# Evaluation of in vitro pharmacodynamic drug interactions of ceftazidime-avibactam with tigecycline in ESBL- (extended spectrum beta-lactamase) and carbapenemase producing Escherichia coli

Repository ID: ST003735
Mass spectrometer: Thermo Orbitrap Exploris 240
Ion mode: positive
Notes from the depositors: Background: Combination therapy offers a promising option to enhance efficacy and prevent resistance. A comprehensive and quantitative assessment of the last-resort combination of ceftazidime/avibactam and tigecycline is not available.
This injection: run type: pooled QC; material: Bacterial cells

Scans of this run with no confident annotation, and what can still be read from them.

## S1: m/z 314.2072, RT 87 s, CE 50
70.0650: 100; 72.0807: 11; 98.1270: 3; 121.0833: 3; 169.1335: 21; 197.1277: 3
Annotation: Tentatively Pro-Val-Val, CC(C)C(NC(=O)C(NC(=O)C1CCCN1)C(C)C)C(=O)O or a related isomer (C15H27N3O4, [M+H]+). Estimated probability 0.67.
Possible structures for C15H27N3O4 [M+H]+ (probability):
- Pro-Val-Val, CC(C)C(NC(=O)C(NC(=O)C1CCCN1)C(C)C)C(=O)O: 0.67
- none of these: 0.33
Peaks:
- 70.0650 C4H8N+
- 72.0807 C4H10N+
- 169.1335 C9H17N2O+

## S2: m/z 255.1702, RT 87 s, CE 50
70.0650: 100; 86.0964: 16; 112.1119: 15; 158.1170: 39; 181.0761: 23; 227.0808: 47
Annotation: C13H23N2O3+; most likely C13H22N2O3 as [M+H]+. No structure assigned. Estimated probability 0.85.
Possible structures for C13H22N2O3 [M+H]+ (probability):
- O=C(NC1(C(=O)O)CCCCCC1)C1CCCN1: 0.06
- CCC1CCN(C(=O)C2CCCN2)C(C(=O)O)C1: 0.05
- 2-cyclohexyl-2-(pyrrolidine-2-carbonylamino)acetic acid, O=C(NC(C(=O)O)C1CCCCC1)C1CCCN1: 0.04
- none of these: 0.85
Peaks:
- 70.0650 C4H8N+
- 86.0964 C5H12N+
- 112.1119 C7H14N+
- 158.1170 C8H16NO2+ loss of C5H7NO

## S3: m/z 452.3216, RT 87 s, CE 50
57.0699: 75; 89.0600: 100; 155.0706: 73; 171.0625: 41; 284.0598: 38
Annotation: [M+NH4]+ of C22H42O8; probably Bis[2-(2-butoxyethoxy)ethyl] hexandioate, CCCCOCCOCCOC(=O)CCCCC(=O)OCCOCCOCCCC or a near isomer. Estimated probability 0.82.
Possible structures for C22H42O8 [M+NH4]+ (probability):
- Bis[2-(2-butoxyethoxy)ethyl] hexandioate, CCCCOCCOCCOC(=O)CCCCC(=O)OCCOCCOCCCC: 0.42
- CCCCCCCCCCCC(=O)OCC(O)C1OCC(OCCO)C1OCCO: 0.12
- CCCCCCCOC(=O)OCCOCCOCCOC(=O)OCCCCCCC: 0.04
- none of these: 0.42
Peaks:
- 57.0699 C4H9+
- 89.0600 C4H9O2+
- 155.0706 C8H11O3+

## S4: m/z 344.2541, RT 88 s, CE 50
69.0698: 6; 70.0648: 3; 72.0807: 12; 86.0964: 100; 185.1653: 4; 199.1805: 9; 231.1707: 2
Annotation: Tentatively Leu-Ile-Val, CCC(C)C(NC(=O)C(N)CC(C)C)C(=O)NC(C(=O)O)C(C)C or a related isomer (C17H33N3O4, [M+H]+). Estimated probability 0.52.
Possible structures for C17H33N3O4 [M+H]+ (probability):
- Ile-Ile-Val, CCC(C)C(N)C(=O)NC(C(=O)NC(C(=O)O)C(C)C)C(C)CC: 0.18
- Leu-Ile-Val, CCC(C)C(NC(=O)C(N)CC(C)C)C(=O)NC(C(=O)O)C(C)C: 0.07
- Ile-Leu-Val, CCC(C)C(N)C(=O)NC(CC(C)C)C(=O)NC(C(=O)O)C(C)C: 0.07
- Leu-Leu-Val, CC(C)CC(N)C(=O)NC(CC(C)C)C(=O)NC(C(=O)O)C(C)C: 0.05
- none of these: 0.63
Peaks:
- 69.0698 C5H9+
- 72.0807 C4H10N+
- 86.0964 C5H12N+
- 199.1805 C11H23N2O+

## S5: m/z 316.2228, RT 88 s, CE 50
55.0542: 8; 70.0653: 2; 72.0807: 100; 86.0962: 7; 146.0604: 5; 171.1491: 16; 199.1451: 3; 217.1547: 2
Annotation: [M+H]+ of C15H29N3O4; probably CC(C)C(N)C(=O)NC(C(=O)NC(C(=O)O)C(C)C)C(C)C or a near isomer. Class: Polypeptides. Estimated probability 0.77.
Possible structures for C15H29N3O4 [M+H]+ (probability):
- CC(C)C(N)C(=O)NC(C(=O)NC(C(=O)O)C(C)C)C(C)C: 0.77
- none of these: 0.23
Peaks:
- 55.0542 C4H7+
- 72.0807 C4H10N+
- 86.0962 C5H12N+
- 146.0604 C9H8NO+
- 171.1491 C9H19N2O+

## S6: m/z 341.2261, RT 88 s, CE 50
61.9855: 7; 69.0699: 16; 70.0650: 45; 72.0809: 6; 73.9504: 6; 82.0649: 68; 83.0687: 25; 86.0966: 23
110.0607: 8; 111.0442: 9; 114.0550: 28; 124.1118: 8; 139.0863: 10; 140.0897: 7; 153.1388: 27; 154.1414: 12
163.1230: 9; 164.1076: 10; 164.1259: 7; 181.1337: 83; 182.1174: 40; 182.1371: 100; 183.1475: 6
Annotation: C17H30N3O4+; most likely C17H29N3O4 as [M+H]+. No structure assigned. The selected precursor is its M+1 isotope peak. Estimated probability 0.72.

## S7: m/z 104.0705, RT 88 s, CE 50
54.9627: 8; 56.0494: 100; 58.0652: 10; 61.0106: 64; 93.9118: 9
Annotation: The ion is C4H10NO2+. This scan alone may not settle the call. Estimated probability 0.97.
Peaks:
- 56.0494 C3H6N+ loss of CH4O2
- 58.0652 C3H8N+ loss of CH2O2

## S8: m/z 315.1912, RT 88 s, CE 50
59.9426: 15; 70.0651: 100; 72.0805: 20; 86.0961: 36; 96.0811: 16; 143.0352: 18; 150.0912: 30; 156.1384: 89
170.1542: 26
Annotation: C15H27N2O5+; most likely C15H26N2O5 as [M+H]+. No structure assigned. Class: Carboxylic acids and derivatives. Estimated probability 0.88. The spectrum may be mixed.
Peaks:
- 70.0651 C4H8N+
- 72.0805 C4H10N+
- 86.0961 C5H12N+
- 96.0811 C6H10N+
- 150.0912 C9H12NO+
- 156.1384 C9H18NO+
- 170.1542 C10H20NO+

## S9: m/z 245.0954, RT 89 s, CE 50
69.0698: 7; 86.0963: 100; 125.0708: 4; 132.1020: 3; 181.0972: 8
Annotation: C10H17N2O3S+; most likely C10H16N2O3S as [M+H]+. No structure assigned. Class: Carboxylic acids and derivatives. Estimated probability 0.76. The spectrum may be mixed.
Possible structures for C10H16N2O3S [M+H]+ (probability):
- Cyclo(L-Pro-OMet), C[S+]([O-])CCC1NC(=O)C2CCCN2C1=O: 0.15
- none of these: 0.85
Peaks:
- 69.0698 C5H9+
- 86.0963 C5H12N+
- 125.0708 C6H9N2O+
- 181.0972 C9H13N2O2+ loss of CH4OS

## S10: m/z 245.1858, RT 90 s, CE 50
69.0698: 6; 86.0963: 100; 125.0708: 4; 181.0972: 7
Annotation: Tentatively H-Leu-Ile-OH, CCC(C)C(NC(=O)C(N)CC(C)C)C(=O)O or a related isomer (C12H24N2O3, [M+H]+). Class: Carboxylic acids and derivatives. Estimated probability 0.57.
Peaks:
- 69.0698 C5H9+
- 86.0963 C5H12N+
- 125.0708 C6H9N2O+

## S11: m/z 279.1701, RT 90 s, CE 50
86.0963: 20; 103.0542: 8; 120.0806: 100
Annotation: Tentatively H-Phe-Leu-OH, CC(C)CC(NC(=O)C(N)Cc1ccccc1)C(=O)O or a related isomer (C15H22N2O3, [M+H]+). Class: Carboxylic acids and derivatives. Estimated probability 0.55.
Peaks:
- 86.0963 C5H12N+
- 103.0542 C8H7+
- 120.0806 C8H10N+

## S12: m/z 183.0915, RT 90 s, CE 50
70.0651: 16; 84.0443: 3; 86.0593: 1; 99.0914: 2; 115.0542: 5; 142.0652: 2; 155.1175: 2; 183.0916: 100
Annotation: The ion is C12H11N2+.

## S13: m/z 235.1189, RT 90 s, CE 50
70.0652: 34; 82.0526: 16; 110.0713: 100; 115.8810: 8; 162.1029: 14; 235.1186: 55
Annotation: Likely Cyclo(his-pro), O=C1C(Cc2cnc[nH]2)N=C(O)C2CCCN12 (C11H14N4O2, [M+H]+). Class: Carboxylic acids and derivatives. Estimated probability 0.85.
Possible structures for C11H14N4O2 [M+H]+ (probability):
- Cyclo(his-pro), O=C1C(Cc2cnc[nH]2)N=C(O)C2CCCN12: 0.85
- none of these: 0.15
Peaks:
- 70.0652 C4H8N+ pyrrolinium (proline/pyrrolidine immonium)
- 110.0713 C5H8N3+ histidine immonium
- 162.1029 C9H12N3+ loss of C2H3NO2
- 235.1186 precursor

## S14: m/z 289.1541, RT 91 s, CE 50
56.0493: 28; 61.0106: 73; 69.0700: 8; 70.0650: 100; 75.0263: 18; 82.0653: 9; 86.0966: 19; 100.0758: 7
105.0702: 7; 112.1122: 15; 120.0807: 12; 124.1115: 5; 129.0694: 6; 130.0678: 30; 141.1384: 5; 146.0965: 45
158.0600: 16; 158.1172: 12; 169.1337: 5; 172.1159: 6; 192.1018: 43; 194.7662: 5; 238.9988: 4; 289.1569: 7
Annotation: C16H21N2O3+; most likely C16H20N2O3 as [M+H]+. No structure assigned. Class: Carboxylic acids and derivatives. This scan alone may not settle the call. Estimated probability 0.88.
Peaks:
- 56.0493 C3H6N+
- 69.0700 C5H9+
- 70.0650 C4H8N+
- 82.0653 C5H8N+
- 86.0966 C5H12N+
- 100.0758 C5H10NO+
- 105.0702 C8H9+
- 112.1122 C7H14N+
- 120.0807 C8H10N+
- 124.1115 C8H14N+
- 129.0694 C10H9+
- 141.1384 C8H17N2+
- 146.0965 C10H12N+
- 158.0600 C10H8NO+
- 158.1172 C8H16NO2+
- 169.1337 C9H17N2O+
- 192.1018 C11H14NO2+ loss of C5H7NO
- 289.1569 precursor

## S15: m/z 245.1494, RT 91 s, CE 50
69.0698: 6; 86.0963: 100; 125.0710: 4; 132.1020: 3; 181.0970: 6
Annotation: C11H21N2O4+; most likely C11H20N2O4 as [M+H]+. No structure assigned. Class: Carboxylic acids and derivatives. Estimated probability 0.89. The spectrum may be mixed.
Peaks:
- 69.0698 C5H9+
- 86.0963 C5H12N+
- 181.0970 C9H13N2O2+ loss of C2H8O2

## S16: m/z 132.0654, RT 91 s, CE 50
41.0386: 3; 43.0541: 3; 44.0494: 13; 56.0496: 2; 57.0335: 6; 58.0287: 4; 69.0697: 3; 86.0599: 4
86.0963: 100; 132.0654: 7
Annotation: The ion is C5H10NO3+. Much of the strong signal is not assigned to this ion. The spectrum may be mixed.

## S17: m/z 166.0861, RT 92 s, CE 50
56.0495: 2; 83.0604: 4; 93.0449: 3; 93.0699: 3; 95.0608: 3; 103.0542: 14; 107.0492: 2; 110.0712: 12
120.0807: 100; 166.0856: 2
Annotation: Tentatively Phenylalanine, NC(Cc1ccccc1)C(=O)O (C9H11NO2, [M+H]+). Class: Carboxylic acids and derivatives. Estimated probability 0.55.
Possible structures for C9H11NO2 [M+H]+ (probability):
- Phenylalanine, NC(Cc1ccccc1)C(=O)O: 0.55
- none of these: 0.45
Peaks:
- 103.0542 C8H7+ loss of CH5NO2
- 120.0807 C8H10N+ loss of CH2O2
- 166.0856 precursor

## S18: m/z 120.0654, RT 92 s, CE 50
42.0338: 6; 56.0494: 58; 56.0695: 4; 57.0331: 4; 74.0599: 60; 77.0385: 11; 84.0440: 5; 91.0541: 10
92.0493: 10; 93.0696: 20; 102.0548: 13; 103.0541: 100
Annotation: The ion is C4H10NO3+.

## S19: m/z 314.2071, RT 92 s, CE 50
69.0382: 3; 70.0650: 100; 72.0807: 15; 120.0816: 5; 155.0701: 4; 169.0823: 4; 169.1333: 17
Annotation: Tentatively Pro-Val-Val, CC(C)C(NC(=O)C(NC(=O)C1CCCN1)C(C)C)C(=O)O or a related isomer (C15H27N3O4, [M+H]+). Estimated probability 0.66.
Possible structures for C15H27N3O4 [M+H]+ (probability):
- Pro-Val-Val, CC(C)C(NC(=O)C(NC(=O)C1CCCN1)C(C)C)C(=O)O: 0.66
- none of these: 0.34
Peaks:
- 70.0650 C4H8N+
- 72.0807 C4H10N+
- 120.0816 C8H10N+
- 169.1333 C9H17N2O+
